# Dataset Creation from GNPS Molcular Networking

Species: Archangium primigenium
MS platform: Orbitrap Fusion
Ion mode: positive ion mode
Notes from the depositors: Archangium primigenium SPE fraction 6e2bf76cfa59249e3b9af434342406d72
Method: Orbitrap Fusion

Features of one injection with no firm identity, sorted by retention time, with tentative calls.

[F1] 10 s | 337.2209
117.0906[47] "C6H13O2+"
101.0593[101] "C5H9O2+"
88.0472[24]
87.0437[999] "C4H7O2+"
73.0282[30]
59.0490[379] "C3H7O+"
57.0333[29]
What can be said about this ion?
Likely formula C16H32O7 ([M+H]+, ion C16H33O7+). (p = 0.88)

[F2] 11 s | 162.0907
147.1165[68]
147.0800[92]
137.0957[131]
137.0594[79]
123.0993[96]
123.0801[99] "C8H11O+ (loss of C2HN)"
122.0961[728]
121.1008[52]
119.0852[85] "C9H11+ (loss of HNCO)"
109.1008[139]
107.0851[55] "C8H11+ (loss of C2HNO)"
106.0729[114]
105.0695[999] "C8H9+ (loss of C2H3NO)"
95.0852[87] "C7H11+ (loss of C3HNO)"
73.0646[72] "C4H9O+ (loss of C6H3N)"
59.0490[58] "C3H7O+"
45.0334[116] "C2H5O+"
43.0177[95] "C2H3O+"
Which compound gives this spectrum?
Tentative composition C10H12NO+. (p = 0.89)

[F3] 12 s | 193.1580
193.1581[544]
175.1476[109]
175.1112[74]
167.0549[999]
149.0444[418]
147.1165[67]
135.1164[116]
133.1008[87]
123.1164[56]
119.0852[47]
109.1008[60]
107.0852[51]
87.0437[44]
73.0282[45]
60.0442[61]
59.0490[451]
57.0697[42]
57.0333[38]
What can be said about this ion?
Likely formula C13H20O ([M+H]+, ion C13H21O+). Much of the strong signal is not assigned to this ion.

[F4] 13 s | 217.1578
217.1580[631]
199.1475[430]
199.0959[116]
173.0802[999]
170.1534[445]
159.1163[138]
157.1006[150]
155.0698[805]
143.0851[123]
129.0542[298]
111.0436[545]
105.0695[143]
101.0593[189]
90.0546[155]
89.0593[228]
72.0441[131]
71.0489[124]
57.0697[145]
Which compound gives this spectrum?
Tentative composition C15H21O+. Much of the strong signal is not assigned to this ion.

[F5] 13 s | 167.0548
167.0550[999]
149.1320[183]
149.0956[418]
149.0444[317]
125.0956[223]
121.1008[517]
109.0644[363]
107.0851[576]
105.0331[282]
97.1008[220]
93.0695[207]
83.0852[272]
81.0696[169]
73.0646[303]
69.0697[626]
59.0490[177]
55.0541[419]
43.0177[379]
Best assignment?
Precursor loses H2O to 149.0444. Low-mass fragments fit 149.0444 C5H9O5+, 59.0490 C3H7O+, 43.0177 C2H3O+. Formula: undetermined. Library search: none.

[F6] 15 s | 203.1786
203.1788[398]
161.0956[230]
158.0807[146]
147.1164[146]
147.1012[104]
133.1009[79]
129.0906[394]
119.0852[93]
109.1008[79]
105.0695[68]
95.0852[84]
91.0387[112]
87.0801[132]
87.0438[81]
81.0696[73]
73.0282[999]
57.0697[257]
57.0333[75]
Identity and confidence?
Tentative composition C15H23+. Much of the strong signal is not assigned to this ion.

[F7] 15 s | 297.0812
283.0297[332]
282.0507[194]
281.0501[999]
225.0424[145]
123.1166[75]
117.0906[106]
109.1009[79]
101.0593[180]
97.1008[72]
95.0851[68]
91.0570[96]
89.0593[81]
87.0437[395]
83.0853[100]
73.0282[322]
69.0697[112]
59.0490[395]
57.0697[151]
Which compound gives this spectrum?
Low-mass fragments fit 101.0593 C5H9O2+, 95.0851 C7H11+, 89.0593 C4H9O2+, 87.0437 C4H7O2+, 83.0853 C6H11+, 73.0282 C3H5O2+, 69.0697 C5H9+, 59.0490 C3H7O+, 57.0697 C4H9+. Formula: undetermined. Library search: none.

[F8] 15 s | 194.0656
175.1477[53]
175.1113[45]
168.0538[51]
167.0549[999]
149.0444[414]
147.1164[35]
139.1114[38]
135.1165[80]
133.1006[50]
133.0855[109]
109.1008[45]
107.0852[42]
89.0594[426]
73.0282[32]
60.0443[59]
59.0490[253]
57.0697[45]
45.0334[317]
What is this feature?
Reads as magnesium adduct ion (MgC8H12NO3+). (p = 0.85)

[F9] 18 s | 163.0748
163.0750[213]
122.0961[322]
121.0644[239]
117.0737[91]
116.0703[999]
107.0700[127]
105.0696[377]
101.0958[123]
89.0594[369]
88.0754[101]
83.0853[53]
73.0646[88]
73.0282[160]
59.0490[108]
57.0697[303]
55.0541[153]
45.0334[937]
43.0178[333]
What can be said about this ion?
Likely formula C10H10O2 ([M+H]+, ion C10H11O2+).

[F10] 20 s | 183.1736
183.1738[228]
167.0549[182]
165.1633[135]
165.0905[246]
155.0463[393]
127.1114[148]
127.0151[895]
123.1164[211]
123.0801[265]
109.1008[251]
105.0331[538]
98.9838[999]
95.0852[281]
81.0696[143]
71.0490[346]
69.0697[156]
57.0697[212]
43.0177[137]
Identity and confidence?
Likely formula C12H22O ([M+H]+, ion C12H23O+). Much of the strong signal is not assigned to this ion.

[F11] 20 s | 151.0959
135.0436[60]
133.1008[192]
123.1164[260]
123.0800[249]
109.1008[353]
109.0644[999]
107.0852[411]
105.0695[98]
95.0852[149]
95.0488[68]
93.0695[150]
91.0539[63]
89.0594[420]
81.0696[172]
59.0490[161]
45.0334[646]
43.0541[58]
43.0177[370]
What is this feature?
Likely formula C6H14O4 ([M+H]+, ion C6H15O4+).

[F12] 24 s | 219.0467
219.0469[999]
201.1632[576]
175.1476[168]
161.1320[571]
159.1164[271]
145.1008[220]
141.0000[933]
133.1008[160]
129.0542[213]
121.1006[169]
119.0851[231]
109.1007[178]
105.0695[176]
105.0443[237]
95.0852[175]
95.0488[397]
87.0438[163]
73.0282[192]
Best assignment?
Diphenylsulfone, O=S(=O)(c1ccccc1)c1ccccc1; C12H10O2S, [M+H]+. No standard was run.

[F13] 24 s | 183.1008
183.1011[258] "precursor"
167.0549[146]
165.0905[237] "C10H13O2+ (loss of H2O)"
155.0463[352]
137.0957[152] "C9H13O+ (loss of CH2O2)"
127.1113[173] "C8H15O+ (loss of C2O2)"
127.0150[864]
123.1164[227]
123.0800[268] "C8H11O+ (loss of C2H4O2)"
109.1008[239] "C8H13+ (loss of C2H2O3)"
105.0331[494] "C7H5O+ (loss of C3H10O2)"
98.9838[999]
95.0852[309] "C7H11+ (loss of C3H4O3)"
71.0489[346] "C4H7O+"
69.0697[147] "C5H9+"
57.0697[201] "C4H9+"
57.0333[148] "C3H5O+"
43.0177[152] "C2H3O+"
Annotation?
Likely formula C10H14O3 ([M+H]+, ion C10H15O3+). (p = 0.78)

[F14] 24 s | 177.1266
177.1269[999] "precursor"
162.1273[150]
159.1163[348] "C12H15+ (loss of H2O)"
159.0798[191]
149.0229[456]
136.0753[218]
133.1007[158] "C10H13+ (loss of C2H4O)"
130.0858[190]
121.1007[270] "C9H13+ (loss of C3H4O)"
116.0702[143]
107.0851[192] "C8H11+ (loss of C4H6O)"
101.0594[240]
95.0852[158] "C7H11+ (loss of C5H6O)"
91.0539[139] "C7H7+ (loss of C5H10O)"
73.0282[128]
60.0442[191]
59.0490[543] "C3H7O+"
43.0177[273] "C2H3O+"
Annotation?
Likely formula C12H16O ([M+H]+, ion C12H17O+). (p = 0.86)

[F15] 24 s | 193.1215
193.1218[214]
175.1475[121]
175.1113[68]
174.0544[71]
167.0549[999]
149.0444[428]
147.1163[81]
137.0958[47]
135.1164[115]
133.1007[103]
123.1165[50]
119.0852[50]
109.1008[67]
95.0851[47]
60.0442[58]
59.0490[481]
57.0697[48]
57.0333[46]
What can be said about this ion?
Likely formula C12H16O2 ([M+H]+, ion C12H17O2+).

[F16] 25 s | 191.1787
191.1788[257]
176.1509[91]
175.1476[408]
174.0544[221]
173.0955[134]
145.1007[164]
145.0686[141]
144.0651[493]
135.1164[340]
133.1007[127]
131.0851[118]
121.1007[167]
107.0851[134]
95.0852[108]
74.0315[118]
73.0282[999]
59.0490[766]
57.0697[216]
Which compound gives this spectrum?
Tentative composition C14H23+. The call may need more than this one scan. Much of the strong signal is not assigned to this ion.

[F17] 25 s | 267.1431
249.1477[95]
231.1373[60]
221.1530[48]
207.1373[52]
195.1221[147] "C8H19O5+ (loss of C3H4O2)"
189.1270[45]
133.0855[307] "C6H13O3+"
125.0956[47] "C8H13O+"
115.0749[48] "C6H11O2+"
109.1008[53] "C8H13+"
98.9838[203]
95.0853[50] "C7H11+"
89.0594[666] "C4H9O2+"
87.0437[59] "C4H7O2+"
81.0696[47] "C6H9+"
73.0282[999] "C3H5O2+"
59.0490[90] "C3H7O+"
57.0697[75] "C4H9+"
Which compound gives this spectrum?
Likely formula C11H22O7 ([M+H]+, ion C11H23O7+). (p = 0.80)

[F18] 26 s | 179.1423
179.1426[725] "precursor"
161.1321[284] "C12H17+ (loss of H2O)"
161.0956[411]
137.0957[102] "C9H13O+ (loss of C3H6)"
133.1007[236] "C10H13+ (loss of C2H6O)"
121.1008[155] "C9H13+ (loss of C3H6O)"
121.0644[216] "C8H9O+ (loss of C4H10)"
119.0851[358] "C9H11+ (loss of C3H8O)"
109.1008[123] "C8H13+ (loss of C4H6O)"
105.0695[165] "C8H9+ (loss of C4H10O)"
95.0852[120] "C7H11+ (loss of C5H8O)"
89.0594[174]
81.0696[109] "C6H9+ (loss of C6H10O)"
73.0282[999]
59.0490[433] "C3H7O+"
57.0697[105] "C4H9+"
45.0334[247] "C2H5O+"
43.0177[164] "C2H3O+"
Best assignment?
Likely formula C12H18O ([M+H]+, ion C12H19O+). (p = 0.92)

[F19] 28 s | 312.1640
267.1430[37]
239.1483[397] "C10H23O6+ (loss of C2H3NO2)"
177.1116[64] "C8H17O4+"
151.0959[47] "C6H15O4+"
149.0229[60] "C8H5O3+"
133.0855[384] "C6H13O3+"
109.1010[47] "C8H13+"
101.0592[60] "C5H9O2+"
97.1008[40]
91.0539[130] "C7H7+"
89.0594[389] "C4H9O2+"
83.0853[43] "C6H11+"
73.0282[999] "C3H5O2+"
71.0854[42] "C5H11+"
69.0696[58] "C5H9+"
60.0442[44]
59.0490[70] "C3H7O+"
57.0697[67] "C4H9+"
What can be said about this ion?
Likely formula C12H22O8 ([M+NH4]+, ion C12H26NO8+). (p = 0.76).
Ranked candidates for C12H22O8 [M+NH4]+: O=COCCOCCOCCOCCOCCOC=O (in silico), p=0.14 | O=C(O)CCOCCOCCOCCOCCC(=O)O, p=0.07 | something else, p=0.79

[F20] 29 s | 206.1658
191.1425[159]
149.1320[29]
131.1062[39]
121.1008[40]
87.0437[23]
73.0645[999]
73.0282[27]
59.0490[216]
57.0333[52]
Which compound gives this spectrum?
Formula: undetermined. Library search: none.

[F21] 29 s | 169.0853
169.0854[281] "precursor"
151.1113[413]
151.0750[156] "C9H11O2+ (loss of H2O)"
133.1008[92]
123.1164[999]
123.0801[189] "C8H11O+ (loss of CH2O2)"
109.1008[339]
109.0644[264] "C7H9O+ (loss of C2H4O2)"
107.0851[693] "C8H11+ (loss of CH2O3)"
95.0852[268] "C7H11+ (loss of C2H2O3)"
93.0695[170] "C7H9+ (loss of C2H4O3)"
89.0594[79] "C4H9O2+ (loss of C5H4O)"
81.0696[300] "C6H9+ (loss of C3H4O3)"
71.0489[184] "C4H7O+ (loss of C5H6O2)"
69.0697[106] "C5H9+"
57.0697[107] "C4H9+"
57.0333[131] "C3H5O+"
43.0177[309] "C2H3O+"
Best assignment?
Likely formula C9H12O3 ([M+H]+, ion C9H13O3+). (p = 0.94)

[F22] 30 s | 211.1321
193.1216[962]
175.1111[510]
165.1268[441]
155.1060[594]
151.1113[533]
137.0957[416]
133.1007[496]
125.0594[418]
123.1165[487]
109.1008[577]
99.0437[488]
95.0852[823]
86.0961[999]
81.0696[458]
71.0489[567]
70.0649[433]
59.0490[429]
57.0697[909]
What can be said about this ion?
Precursor loses H2O to 193.1216, 2 H2O to 175.1111, CH2O2 to 165.1268, C2H4O2 to 151.1113. Low-mass fragments fit 165.1268 C11H17O+, 155.1060 C9H15O2+, 151.1113 C10H15O+, 137.0957 C9H13O+, 133.1007 C10H13+, 125.0594 C7H9O2+, 123.1165 C9H15+, 109.1008 C8H13+, 99.0437 C5H7O2+, 95.0852 C7H11+, 86.0961 C5H12N+, 81.0696 C6H9+, 71.0489 C4H7O+, 59.0490 C3H7O+, 57.0697 C4H9+. Formula: undetermined. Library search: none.

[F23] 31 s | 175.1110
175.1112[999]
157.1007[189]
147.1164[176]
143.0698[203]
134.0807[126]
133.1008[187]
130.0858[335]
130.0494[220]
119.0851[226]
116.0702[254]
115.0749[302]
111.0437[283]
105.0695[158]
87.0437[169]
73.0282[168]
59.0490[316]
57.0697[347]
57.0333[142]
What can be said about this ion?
Tentative composition C12H15O+.

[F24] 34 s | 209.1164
209.1175[173] "precursor"
191.1424[176]
191.1062[146] "C12H15O2+ (loss of H2O)"
163.1111[113] "C11H15O+ (loss of CH2O2)"
153.1269[111] "C10H17O+ (loss of C2O2)"
151.1113[139] "C10H15O+ (loss of C2H2O2)"
149.0957[130] "C10H13O+ (loss of C2H4O2)"
133.1007[118] "C10H13+ (loss of C2H4O3)"
123.0800[132] "C8H11O+ (loss of C4H6O2)"
121.1008[122] "C9H13+ (loss of C3H4O3)"
109.1008[101] "C8H13+"
107.0851[113] "C8H11+"
89.0594[123]
74.0679[584]
73.0646[999] "C4H9O+"
59.0490[379] "C3H7O+"
57.0697[126] "C4H9+"
57.0333[94] "C3H5O+"
Annotation?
Likely formula C12H16O3 ([M+H]+, ion C12H17O3+). (p = 0.85)

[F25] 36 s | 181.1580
181.1580[984] "precursor"
163.1475[300] "C12H19+ (loss of H2O)"
163.1112[556]
163.0749[275]
145.1007[243]
135.1163[505] "C10H15+ (loss of C2H6O)"
135.0800[293]
123.0800[404] "C8H11O+ (loss of C4H10)"
121.1007[999] "C9H13+ (loss of C3H8O)"
111.0800[219] "C7H11O+ (loss of C5H10)"
107.0851[412] "C8H11+ (loss of C4H10O)"
95.0852[243] "C7H11+ (loss of C5H10O)"
95.0488[475] "C6H7O+ (loss of C6H14)"
93.0695[362] "C7H9+ (loss of C5H12O)"
81.0696[243] "C6H9+"
71.0489[225] "C4H7O+"
57.0697[319] "C4H9+"
43.0177[315] "C2H3O+"
Best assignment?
Likely formula C12H20O ([M+H]+, ion C12H21O+). (p = 0.78)
